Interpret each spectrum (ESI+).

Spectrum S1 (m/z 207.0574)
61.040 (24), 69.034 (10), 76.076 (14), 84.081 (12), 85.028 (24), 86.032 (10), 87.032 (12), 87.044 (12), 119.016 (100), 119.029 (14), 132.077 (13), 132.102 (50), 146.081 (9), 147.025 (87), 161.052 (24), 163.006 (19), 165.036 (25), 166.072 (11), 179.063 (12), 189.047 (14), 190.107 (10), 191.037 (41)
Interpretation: Mass differences fit H2O to 189.047, CO to 179.063, CH2O2 to 161.052. By mass alone: 146.081 C6H12NO3+, 69.034 C4H5O+. No formula scored well. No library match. RT 0.3 min.

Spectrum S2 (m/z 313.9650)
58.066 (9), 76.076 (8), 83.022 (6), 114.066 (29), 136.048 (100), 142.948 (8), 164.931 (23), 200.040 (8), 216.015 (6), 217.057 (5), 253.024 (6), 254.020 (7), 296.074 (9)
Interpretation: By mass alone: 76.076 C3H10NO+, 58.066 C3H8N+. No formula scored well. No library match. RT 0.3 min.

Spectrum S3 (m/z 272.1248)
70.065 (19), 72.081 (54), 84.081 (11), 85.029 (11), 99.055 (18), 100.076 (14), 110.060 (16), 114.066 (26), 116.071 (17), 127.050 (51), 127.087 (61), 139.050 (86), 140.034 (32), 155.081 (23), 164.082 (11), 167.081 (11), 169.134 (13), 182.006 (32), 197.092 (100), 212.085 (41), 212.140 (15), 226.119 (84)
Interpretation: Ion formula probably C11H18N3O5+. This scan alone may not settle the call. (p = 0.61). RT 0.5 min.
Peak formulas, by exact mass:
  70.065 C4H8N+
  72.081 C4H10N+
  84.081 C5H10N+ (C6H8N2O5 lost)
  85.029 C4H5O2+ (C7H13N3O3 lost)
  99.055 C4H7N2O+ (C7H11NO4 lost)
  100.076 C5H10NO+ (C6H8N2O4 lost)
  110.060 C6H8NO+ (C5H10N2O4 lost)
  114.066 C4H8N3O+ (C7H10O4 lost)
  116.071 C5H10NO2+ (C6H8N2O3 lost)
  127.050 C5H7N2O2+ (C6H11NO3 lost)
  127.087 C6H11N2O+ (C5H7NO4 lost)
  139.050 C6H7N2O2+ (C5H11NO3 lost)
  140.034 C6H6NO3+ (C5H12N2O2 lost)
  155.081 C7H11N2O2+ (C4H7NO3 lost)
  164.082 C8H10N3O+ (C3H8O4 lost)
  167.081 C8H11N2O2+ (C3H7NO3 lost)
  169.134 C9H17N2O+ (C2HNO4 lost)
  197.092 C9H13N2O3+ (C2H5NO2 lost)
  226.119 C10H16N3O3+ (CH2O2 lost)

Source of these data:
Sample origin: Homo sapiens
MS platform: Q Exactive
This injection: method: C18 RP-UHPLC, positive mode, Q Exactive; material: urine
Dataset: IIN - Seed Urine Data
